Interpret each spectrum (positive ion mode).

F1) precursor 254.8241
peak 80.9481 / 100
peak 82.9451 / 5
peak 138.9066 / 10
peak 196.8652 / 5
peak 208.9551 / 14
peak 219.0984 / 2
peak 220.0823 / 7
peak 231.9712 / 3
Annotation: Likely inorganic or metal-containing ion. It comes off at 0.7 min.

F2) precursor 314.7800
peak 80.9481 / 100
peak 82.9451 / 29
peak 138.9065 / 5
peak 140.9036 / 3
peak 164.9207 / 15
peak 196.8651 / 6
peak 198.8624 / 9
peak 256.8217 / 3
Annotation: Likely inorganic or metal-containing ion. It comes off at 0.7 min.

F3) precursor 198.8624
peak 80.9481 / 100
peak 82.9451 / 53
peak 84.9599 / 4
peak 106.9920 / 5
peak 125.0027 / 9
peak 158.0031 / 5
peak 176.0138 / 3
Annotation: Likely inorganic or metal-containing ion. It comes off at 0.7 min.

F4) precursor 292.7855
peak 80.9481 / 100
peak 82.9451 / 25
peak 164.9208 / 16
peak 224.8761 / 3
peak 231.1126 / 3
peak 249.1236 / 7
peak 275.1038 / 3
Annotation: Likely inorganic or metal-containing ion. It comes off at 0.7 min.

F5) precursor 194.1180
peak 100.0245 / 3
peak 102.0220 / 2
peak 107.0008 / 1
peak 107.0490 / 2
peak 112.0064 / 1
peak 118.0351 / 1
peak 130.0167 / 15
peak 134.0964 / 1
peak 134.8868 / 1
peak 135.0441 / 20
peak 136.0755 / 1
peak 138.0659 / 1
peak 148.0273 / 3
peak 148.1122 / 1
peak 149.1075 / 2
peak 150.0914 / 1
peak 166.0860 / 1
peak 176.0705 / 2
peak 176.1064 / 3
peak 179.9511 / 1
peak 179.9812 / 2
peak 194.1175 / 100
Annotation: Best ion formula, uncertain: C11H16NO2+. It comes off at 0.7 min.

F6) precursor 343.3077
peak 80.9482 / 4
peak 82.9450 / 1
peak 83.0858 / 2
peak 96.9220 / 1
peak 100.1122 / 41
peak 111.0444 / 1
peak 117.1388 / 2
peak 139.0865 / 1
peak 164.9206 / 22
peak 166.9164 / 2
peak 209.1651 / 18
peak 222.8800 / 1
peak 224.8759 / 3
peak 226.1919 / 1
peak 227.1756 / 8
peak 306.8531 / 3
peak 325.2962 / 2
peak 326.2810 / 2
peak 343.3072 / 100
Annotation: [M+H]+ of C18H38N4O2; best candidate, uncertain: N,N'-bis(6-aminohexyl)hexanediamide, NCCCCCCNC(=O)CCCCC(=O)NCCCCCCN. A better scan would help confirm this. It comes off at 0.7 min.
Structure candidates for C18H38N4O2 [M+H]+, most likely first: N,N'-bis(6-aminohexyl)hexanediamide, NCCCCCCNC(=O)CCCCC(=O)NCCCCCCN: 51%; something else: 49%
Assigned peaks: 83.0858 C6H11+; 100.1122 C6H14N+; 117.1388 C6H17N2+; 227.1756 C12H23N2O2+ loss of C6H16N2; 325.2962 C18H37N4O+ loss of H2O; 343.3072 C18H39N4O2+ precursor

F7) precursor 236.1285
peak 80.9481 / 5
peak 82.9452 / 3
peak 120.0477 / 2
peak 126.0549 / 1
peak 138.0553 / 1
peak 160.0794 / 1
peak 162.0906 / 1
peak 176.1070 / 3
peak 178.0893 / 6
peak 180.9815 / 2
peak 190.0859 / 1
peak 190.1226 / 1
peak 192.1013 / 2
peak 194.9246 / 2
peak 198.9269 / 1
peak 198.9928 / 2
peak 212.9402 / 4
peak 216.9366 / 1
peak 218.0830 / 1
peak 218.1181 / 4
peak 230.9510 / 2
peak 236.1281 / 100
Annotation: Best ion formula, uncertain: C13H18NO3+. A better scan would help confirm this. It comes off at 0.7 min.

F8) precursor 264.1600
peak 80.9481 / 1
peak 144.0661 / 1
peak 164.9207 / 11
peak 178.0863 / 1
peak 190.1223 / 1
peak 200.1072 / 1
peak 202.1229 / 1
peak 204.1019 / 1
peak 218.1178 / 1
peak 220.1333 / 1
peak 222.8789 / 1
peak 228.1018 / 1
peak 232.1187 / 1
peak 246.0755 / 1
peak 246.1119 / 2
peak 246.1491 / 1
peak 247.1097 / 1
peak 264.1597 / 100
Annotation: Best ion formula, uncertain: C15H22NO3+. This spectrum alone may not be enough to confirm it. It comes off at 0.7 min.

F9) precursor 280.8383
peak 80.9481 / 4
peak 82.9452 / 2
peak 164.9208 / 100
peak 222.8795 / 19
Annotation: Likely inorganic or metal-containing ion. It comes off at 0.7 min.

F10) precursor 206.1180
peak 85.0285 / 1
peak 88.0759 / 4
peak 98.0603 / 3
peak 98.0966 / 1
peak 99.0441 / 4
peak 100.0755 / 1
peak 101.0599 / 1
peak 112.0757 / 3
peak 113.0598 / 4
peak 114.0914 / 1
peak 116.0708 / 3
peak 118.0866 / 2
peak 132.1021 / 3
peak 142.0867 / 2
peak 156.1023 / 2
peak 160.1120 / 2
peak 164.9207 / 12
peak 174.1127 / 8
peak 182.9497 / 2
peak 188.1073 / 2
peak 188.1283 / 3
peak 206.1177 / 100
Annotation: Ion formula C12H16NO2+; adduct and structure open. A better scan would help confirm this. It comes off at 0.7 min.
Assigned peaks: 85.0285 C4H5O2+ loss of C8H11N; 88.0759 C4H10NO+ loss of C8H6O; 98.0603 C5H8NO+ loss of C7H8O; 98.0966 C6H12N+ loss of C6H4O2; 99.0441 C5H7O2+ loss of C7H9N; 100.0755 C5H10NO+ loss of C7H6O; 101.0599 C5H9O2+ loss of C7H7N; 112.0757 C6H10NO+ loss of C6H6O; 113.0598 C6H9O2+ loss of C6H7N; 114.0914 C6H12NO+ loss of C6H4O; 116.0708 C5H10NO2+ loss of C7H6; 118.0866 C5H12NO2+ loss of C7H4; 142.0867 C7H12NO2+ loss of C5H4; 156.1023 C8H14NO2+ loss of C4H2; 160.1120 C11H14N+ loss of CH2O2; 188.1073 C12H14NO+ loss of H2O; 206.1177 C12H16NO2+ precursor

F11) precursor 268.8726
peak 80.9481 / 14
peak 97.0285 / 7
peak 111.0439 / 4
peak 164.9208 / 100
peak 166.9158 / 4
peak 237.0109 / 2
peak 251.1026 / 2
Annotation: Likely inorganic or metal-containing ion. It comes off at 0.7 min.

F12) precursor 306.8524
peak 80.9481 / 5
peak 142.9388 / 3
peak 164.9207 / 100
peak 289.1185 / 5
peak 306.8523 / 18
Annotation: Likely inorganic or metal-containing ion. It comes off at 0.7 min.

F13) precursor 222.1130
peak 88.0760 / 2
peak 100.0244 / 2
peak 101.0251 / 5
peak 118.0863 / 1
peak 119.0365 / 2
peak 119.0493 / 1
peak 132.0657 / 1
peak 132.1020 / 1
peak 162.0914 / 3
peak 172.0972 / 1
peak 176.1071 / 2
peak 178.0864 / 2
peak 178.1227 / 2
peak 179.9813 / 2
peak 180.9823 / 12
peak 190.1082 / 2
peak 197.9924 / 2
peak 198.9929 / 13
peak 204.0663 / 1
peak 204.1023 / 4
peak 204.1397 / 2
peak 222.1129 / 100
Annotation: Best ion formula, uncertain: C12H16NO3+. A better scan would help confirm this. It comes off at 0.7 min.

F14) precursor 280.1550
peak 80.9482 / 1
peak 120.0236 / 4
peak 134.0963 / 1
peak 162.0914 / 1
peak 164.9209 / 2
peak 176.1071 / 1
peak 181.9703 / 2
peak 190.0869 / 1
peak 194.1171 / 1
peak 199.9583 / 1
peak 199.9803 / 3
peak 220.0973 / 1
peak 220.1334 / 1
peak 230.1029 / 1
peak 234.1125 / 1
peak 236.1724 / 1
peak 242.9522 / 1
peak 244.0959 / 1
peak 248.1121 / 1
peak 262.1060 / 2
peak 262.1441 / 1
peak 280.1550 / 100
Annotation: Best ion formula, uncertain: C15H22NO4+. A better scan would help confirm this. It comes off at 0.7 min.

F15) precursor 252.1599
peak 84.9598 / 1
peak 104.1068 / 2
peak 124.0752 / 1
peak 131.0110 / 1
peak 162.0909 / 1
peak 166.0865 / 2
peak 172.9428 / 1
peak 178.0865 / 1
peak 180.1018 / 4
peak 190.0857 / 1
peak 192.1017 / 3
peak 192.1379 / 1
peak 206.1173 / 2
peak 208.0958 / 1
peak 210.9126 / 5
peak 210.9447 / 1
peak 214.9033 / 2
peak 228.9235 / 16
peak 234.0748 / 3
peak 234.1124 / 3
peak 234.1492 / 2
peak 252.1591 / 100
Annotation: Best ion formula, uncertain: C14H22NO3+. A better scan would help confirm this. It comes off at 0.8 min.

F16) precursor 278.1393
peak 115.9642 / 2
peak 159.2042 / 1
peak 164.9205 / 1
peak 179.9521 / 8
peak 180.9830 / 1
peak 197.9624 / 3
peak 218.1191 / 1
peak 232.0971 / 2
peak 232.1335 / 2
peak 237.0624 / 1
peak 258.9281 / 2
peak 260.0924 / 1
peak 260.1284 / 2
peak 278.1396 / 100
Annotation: Ion formula C15H20NO4+; adduct and structure open. A better scan would help confirm this. It comes off at 0.8 min.

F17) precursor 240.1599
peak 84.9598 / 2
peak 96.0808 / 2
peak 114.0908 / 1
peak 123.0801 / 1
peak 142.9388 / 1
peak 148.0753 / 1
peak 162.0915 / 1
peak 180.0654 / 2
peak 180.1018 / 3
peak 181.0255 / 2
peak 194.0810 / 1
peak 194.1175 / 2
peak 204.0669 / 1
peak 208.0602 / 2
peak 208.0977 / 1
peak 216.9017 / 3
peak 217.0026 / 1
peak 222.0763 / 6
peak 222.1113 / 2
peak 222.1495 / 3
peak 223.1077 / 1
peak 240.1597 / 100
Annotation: Best ion formula, uncertain: C13H22NO3+. It comes off at 0.8 min.

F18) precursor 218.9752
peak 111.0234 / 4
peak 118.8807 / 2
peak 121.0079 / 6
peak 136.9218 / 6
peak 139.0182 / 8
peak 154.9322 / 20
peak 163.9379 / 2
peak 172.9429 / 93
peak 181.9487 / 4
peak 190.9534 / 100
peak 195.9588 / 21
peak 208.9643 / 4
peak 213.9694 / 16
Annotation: Likely inorganic or metal-containing ion. It comes off at 0.8 min.

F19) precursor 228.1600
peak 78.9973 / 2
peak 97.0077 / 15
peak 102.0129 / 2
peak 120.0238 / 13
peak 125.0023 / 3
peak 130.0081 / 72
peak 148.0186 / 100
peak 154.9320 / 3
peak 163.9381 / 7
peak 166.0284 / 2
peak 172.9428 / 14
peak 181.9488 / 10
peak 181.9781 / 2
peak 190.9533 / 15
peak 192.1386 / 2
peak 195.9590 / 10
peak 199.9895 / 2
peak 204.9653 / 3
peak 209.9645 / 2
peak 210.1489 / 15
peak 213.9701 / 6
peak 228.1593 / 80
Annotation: Ion formula C12H22NO3+; adduct and structure open. A better scan would help confirm this. Much of the strong signal is not assigned to this ion. It comes off at 0.8 min.

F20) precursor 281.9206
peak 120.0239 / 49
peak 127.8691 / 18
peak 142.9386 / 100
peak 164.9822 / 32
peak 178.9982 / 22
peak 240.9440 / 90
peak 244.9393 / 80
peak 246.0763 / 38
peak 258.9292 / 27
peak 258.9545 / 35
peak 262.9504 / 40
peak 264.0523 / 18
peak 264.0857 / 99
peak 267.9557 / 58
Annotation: Likely inorganic or metal-containing ion. It comes off at 0.8 min.

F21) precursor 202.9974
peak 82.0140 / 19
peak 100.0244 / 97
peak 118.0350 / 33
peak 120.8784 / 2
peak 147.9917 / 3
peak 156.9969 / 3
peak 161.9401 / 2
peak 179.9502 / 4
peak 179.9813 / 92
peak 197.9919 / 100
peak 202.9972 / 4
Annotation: Reads as magnesium adduct ion (MgC4H7N2O4S+). It comes off at 0.8 min.

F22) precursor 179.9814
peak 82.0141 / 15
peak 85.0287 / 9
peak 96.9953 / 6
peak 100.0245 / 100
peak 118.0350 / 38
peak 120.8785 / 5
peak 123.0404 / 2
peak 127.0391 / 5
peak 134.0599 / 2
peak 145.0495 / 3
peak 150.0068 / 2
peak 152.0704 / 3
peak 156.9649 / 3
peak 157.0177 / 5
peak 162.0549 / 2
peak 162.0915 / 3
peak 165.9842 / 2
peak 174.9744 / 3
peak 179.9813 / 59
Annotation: Precursor loses SO3 to 100.0245. No confident formula. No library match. It comes off at 0.8 min.

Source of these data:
Source given for the study: environmental samples
Acquired on: Q Exactive
This injection: setting: dark incubation experiment; material: seawater dissolved organic matter extract; extract: PPL solid-phase extraction, methanol eluate
Project: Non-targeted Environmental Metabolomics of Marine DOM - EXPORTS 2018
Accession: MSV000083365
